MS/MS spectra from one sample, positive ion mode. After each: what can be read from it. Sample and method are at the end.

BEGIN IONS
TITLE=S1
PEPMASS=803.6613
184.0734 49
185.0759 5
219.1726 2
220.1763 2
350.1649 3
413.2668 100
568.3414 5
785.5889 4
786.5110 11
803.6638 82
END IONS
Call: A weak lead: SM 40:1;O3, C45H91N2O7P, [M+H]+. (p = 0.63). tR 323 s.
Fragment ions: 184.0734 C5H15NO4P+; 803.6638 C45H92N2O7P+ precursor

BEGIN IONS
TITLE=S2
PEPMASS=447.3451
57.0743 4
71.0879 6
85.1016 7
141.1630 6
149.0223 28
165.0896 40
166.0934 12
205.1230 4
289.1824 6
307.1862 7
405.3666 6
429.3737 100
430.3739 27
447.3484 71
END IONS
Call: Fragments with one fitting formula: 141.1630 C10H21+, 85.1016 C6H13+. tR 328 s.

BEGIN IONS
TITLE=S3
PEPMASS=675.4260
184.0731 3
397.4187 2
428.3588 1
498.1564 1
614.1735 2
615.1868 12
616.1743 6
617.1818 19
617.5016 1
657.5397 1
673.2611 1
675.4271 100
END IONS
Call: Ion formula probably C40H60NaO7+. This ion alone may not settle the call. tR 330 s.

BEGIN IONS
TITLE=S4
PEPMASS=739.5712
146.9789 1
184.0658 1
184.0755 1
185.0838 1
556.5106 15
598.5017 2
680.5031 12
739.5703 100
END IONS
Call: Likely formula C40H81N2O6P ([M+Na]+, ion C40H81N2NaO6P+). (p = 0.87). tR 345 s.
Fragment ions: 184.0755 C12H10NO+; 739.5703 C40H81N2NaO6P+ precursor

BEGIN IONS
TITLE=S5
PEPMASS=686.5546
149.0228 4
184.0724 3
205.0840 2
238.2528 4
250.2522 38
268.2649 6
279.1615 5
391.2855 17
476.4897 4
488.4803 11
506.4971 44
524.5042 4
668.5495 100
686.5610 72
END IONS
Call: A weak lead: HexCer 33:1;O2, C39H75NO8, [M+H]+. (p = 0.57). tR 354 s.
Fragment ions: 250.2522 C17H32N+; 268.2649 C17H34NO+; 488.4803 C33H62NO+ (loss of C6H14O7); 524.5042 C33H66NO3+ (loss of C6H10O5); 668.5495 C39H74NO7+ (loss of H2O); 686.5610 C39H76NO8+ precursor

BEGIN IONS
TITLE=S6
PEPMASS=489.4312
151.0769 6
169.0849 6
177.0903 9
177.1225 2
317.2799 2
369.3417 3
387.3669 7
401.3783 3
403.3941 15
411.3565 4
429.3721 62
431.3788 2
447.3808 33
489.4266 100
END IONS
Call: Losses from the precursor: C3H6 to 447.3808. Ranked ion formulas (unconfirmed): C32H57O3+, score 0.84. The first would be C32H56O3 as [M+H]+. Under C32H57O3+: peaks explained: 447.3808 C29H51O3+, 429.3721 C29H49O2+, 403.3941 C28H51O+, 401.3783 C28H49O+, 177.0903 C11H13O2+, 169.0849 C9H13O3+. tR 362 s.

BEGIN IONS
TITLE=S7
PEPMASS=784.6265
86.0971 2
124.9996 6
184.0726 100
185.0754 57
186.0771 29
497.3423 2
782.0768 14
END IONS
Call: Composition C45H87NO7P+; not identified further. tR 376 s.

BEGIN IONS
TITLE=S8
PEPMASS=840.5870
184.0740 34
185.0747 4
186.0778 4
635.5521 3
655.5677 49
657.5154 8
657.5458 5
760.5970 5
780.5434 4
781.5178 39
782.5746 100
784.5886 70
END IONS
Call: Ion formula probably C48H84NNaO7P+. This ion alone may not settle the call. tR 399 s.

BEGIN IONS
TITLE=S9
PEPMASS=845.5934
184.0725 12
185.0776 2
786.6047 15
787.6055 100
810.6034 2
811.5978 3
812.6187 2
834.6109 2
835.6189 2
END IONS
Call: Ion formula probably C49H83NO8P+. The selected precursor is its M+1 isotope peak. tR 409 s.

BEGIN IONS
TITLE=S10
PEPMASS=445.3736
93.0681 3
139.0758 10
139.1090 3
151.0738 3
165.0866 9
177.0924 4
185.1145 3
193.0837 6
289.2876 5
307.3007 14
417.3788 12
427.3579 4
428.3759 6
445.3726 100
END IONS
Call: Losses from the precursor: CO to 417.3788. tR 423 s.

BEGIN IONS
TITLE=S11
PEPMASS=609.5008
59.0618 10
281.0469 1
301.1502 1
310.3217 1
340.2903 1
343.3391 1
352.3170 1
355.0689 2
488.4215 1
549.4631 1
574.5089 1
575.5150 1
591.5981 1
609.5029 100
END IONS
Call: Reads as siloxane background ion. (p = 0.95). tR 454 s.

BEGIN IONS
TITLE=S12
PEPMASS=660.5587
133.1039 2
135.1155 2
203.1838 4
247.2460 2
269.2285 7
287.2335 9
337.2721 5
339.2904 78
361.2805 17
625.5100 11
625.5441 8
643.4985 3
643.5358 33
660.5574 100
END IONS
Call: Composition C41H74NO5+; not identified further. Class: Glycerolipids. A better scan would help confirm this. (p = 0.97). tR 463 s.
Fragment ions: 337.2721 C21H37O3+; 339.2904 C21H39O3+; 625.5441 C41H71NO3+•; 660.5574 C41H74NO5+ precursor

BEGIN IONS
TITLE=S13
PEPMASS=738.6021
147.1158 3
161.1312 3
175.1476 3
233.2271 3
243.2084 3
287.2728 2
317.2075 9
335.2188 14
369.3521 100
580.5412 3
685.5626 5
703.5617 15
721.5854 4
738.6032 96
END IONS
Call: Tentatively CCCCCC(O)C=CC1C(O)CC(=O)C1CC=CCCCC(=O)OC1CCC2(C)C(=CCC3C2CCC2(C)C(C(C)CCCC(C)C)CCC32)C1 or a related isomer (C47H76O5, [M+NH4]+). (p = 0.51). tR 471 s.
Possible structures for C47H76O5 [M+NH4]+ (probability): CCCCCC(O)C=CC1C(O)CC(=O)C1CC=CCCCC(=O)OC1CCC2(C)C(=CCC3C2CCC2(C)C(C(C)CCCC(C)C)CCC32)C1: 0.30; not listed: 0.70
Fragment ions: 369.3521 C27H45+; 703.5617 C47H75O4+ (loss of H2O + NH3); 738.6032 C47H80NO5+ precursor

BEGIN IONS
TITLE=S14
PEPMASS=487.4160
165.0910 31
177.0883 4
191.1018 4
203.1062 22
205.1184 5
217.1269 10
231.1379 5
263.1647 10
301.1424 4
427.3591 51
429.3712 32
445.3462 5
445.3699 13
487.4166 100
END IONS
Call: Ion formula probably C32H55O3+. (p = 0.59). tR 476 s.
Possible structures for C32H54O3 [M+H]+ (probability): Cc1c(C)c2c(c(C)c1OCC1CO1)CCC(C)(CCCC(C)CCCC(C)CCCC(C)C)O2: 0.11; Cc1c(C)c2c(c(C)c1O)CC(OC1CC1)C(C)(CCCC(C)CCCC(C)CCCC(C)C)O2: 0.09; C=CCOCc1c(O)c(C)c(C)c2c1CCC(C)(CCCC(C)CCCC(C)CCCC(C)C)O2: 0.09; Cc1c(C)c2c(c(C)c1O)CC(CC1CO1)C(C)(CCCC(C)CCCC(C)CCCC(C)C)O2: 0.06; not listed: 0.65
Fragment ions: 165.0910 C10H13O2+; 203.1062 C13H15O2+; 231.1379 C15H19O2+; 263.1647 C16H23O3+; 427.3591 C29H47O2+ (loss of C3H8O); 429.3712 C29H49O2+ (loss of C3H6O); 445.3699 C29H49O3+ (loss of C3H6); 487.4166 C32H55O3+ precursor

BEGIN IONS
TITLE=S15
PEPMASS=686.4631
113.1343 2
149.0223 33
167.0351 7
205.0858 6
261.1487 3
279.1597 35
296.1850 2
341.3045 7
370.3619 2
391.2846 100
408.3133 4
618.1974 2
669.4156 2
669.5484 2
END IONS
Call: Ion formula probably C40H64NO8+. This ion alone may not settle the call. (p = 0.79). tR 478 s.
Fragment ions: 149.0223 C8H5O3+; 205.0858 C12H13O3+; 279.1597 C16H23O4+; 341.3045 C21H41O3+; 391.2846 C24H39O4+

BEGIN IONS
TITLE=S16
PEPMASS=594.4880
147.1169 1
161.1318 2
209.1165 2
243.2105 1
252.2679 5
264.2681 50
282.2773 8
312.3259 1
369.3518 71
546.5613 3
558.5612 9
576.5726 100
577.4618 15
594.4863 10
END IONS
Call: Ion formula probably C39H64NO3+. This ion alone may not settle the call. (p = 0.53). tR 480 s.
Fragment ions: 252.2679 C17H34N+; 264.2681 C18H34N+; 282.2773 C18H36NO+; 369.3518 C27H45+; 577.4618 C39H61O3+ (loss of NH3); 594.4863 C39H64NO3+ precursor

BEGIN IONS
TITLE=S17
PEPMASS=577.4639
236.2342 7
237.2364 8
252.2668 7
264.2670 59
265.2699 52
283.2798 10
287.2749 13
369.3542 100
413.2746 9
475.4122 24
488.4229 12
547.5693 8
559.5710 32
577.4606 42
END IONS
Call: Likely formula C39H60O3 ([M+H]+, ion C39H61O3+). tR 484 s.

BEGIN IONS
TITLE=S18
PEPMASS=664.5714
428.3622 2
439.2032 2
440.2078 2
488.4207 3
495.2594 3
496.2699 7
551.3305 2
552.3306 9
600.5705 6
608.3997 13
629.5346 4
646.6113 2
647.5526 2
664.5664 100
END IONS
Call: Losses from the precursor: H2O + NH3 to 629.5346. tR 484 s.

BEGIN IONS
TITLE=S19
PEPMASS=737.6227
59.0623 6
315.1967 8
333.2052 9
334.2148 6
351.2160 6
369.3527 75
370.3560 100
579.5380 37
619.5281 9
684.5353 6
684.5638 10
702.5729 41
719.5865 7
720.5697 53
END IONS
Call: Ion formula probably C47H81N2O4+. This ion alone may not settle the call. (p = 0.50). tR 506 s.
Fragment ions: 315.1967 C20H27O3+; 333.2052 C20H29O4+; 334.2148 C23H28NO+; 369.3527 C27H45+; 579.5380 C40H69NO+•

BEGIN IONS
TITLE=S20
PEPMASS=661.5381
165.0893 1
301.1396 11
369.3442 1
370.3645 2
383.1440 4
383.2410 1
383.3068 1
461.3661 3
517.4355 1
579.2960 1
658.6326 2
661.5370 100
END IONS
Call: Ion formula probably C36H73N2O8+. A better scan would help confirm this. tR 526 s.

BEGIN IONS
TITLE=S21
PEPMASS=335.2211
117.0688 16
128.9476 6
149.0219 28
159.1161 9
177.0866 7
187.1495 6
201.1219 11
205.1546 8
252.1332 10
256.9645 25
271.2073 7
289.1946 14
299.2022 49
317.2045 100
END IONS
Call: Composition C20H31O4+; not identified further. A better scan would help confirm this. tR 531 s.

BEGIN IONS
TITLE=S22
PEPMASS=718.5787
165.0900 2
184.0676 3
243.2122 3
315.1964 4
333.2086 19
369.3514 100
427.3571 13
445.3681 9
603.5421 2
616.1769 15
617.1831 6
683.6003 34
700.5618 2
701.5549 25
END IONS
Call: Likely formula C47H72O4 ([M+NH4]+, ion C47H76NO4+). A better scan would help confirm this. (p = 0.90). tR 531 s.
Possible structures for C47H72O4 [M+NH4]+ (probability): CCCCC1CCC(c2ccc(OC(=O)CCC(=O)OC3CCC4(C)C(=CCC5C4CCC4(C)C(C(C)CCCC(C)C)CCC54)C3)cc2)CC1: 0.12; CC(C)CCCC(C)C1CCC2C3CC=C4CC(OC(=O)CCCC=CCC5C=CC(=O)C5=CC=CCCCCCO)CCC4(C)C3CCC12C (in silico): 0.04; not listed: 0.84
Fragment ions: 315.1964 C20H27O3+; 333.2086 C23H27NO+•; 369.3514 C27H45+; 427.3571 C29H47O2+; 445.3681 C29H49O3+

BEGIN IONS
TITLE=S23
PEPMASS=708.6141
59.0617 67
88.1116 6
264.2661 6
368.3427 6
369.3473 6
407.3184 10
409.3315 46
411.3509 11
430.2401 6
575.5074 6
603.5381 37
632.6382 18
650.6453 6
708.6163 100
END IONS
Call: Composition C43H82NO6+; not identified further. A better scan would help confirm this. tR 539 s.

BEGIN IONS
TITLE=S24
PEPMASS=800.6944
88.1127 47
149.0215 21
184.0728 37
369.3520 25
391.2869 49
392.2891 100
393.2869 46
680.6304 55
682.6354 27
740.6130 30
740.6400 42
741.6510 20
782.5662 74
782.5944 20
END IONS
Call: Fragments with one fitting formula: 88.1127 C5H14N+. tR 555 s.

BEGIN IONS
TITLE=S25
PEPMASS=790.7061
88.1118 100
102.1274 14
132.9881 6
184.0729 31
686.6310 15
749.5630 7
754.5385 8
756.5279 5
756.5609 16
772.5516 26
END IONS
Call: Fragments with one fitting formula: 102.1274 C6H16N+, 88.1118 C5H14N+. tR 558 s.

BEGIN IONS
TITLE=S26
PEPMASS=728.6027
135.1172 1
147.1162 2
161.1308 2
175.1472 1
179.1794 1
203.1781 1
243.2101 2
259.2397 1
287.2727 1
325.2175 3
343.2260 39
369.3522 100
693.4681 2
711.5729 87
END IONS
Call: A weak lead: CE 22:7;O, C49H74O3, [M+NH4]+. (p = 0.54). tR 562 s.
Fragment ions: 343.2260 C22H31O3+; 369.3522 C27H45+; 711.5729 C49H75O3+ (loss of NH3)

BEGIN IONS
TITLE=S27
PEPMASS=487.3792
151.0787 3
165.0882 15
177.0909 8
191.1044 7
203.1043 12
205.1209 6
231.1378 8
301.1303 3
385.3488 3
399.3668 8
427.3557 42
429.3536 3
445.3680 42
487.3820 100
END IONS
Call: Losses from the precursor: C2H2O to 445.3680, C2H4O2 to 427.3557. tR 586 s.

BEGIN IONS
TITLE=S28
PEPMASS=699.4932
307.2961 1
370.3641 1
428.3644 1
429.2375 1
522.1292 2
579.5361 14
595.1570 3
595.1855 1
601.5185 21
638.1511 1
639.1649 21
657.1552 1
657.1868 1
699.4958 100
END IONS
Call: Ion formula probably C37H73NaO8P+. tR 601 s.

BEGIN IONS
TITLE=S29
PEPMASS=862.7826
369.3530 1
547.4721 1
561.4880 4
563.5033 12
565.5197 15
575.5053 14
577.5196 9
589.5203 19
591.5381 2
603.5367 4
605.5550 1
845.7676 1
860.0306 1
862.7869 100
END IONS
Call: Ion formula probably C54H104NO6+. tR 636 s.
Fragment ions: 561.4880 C36H65O4+; 563.5033 C36H67O4+; 565.5197 C36H69O4+; 575.5053 C37H67O4+; 577.5196 C37H69O4+; 589.5203 C38H69O4+; 603.5367 C39H71O4+; 862.7869 C54H104NO6+ precursor

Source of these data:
Source: Mus musculus
Study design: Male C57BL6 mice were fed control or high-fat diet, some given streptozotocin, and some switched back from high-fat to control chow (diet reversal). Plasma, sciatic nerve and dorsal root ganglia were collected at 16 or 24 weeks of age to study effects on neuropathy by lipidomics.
Material: plasma
Treatment: high-fat diet plus streptozotocin
Time: 24 weeks of age
Strain: C57BL/6
Project: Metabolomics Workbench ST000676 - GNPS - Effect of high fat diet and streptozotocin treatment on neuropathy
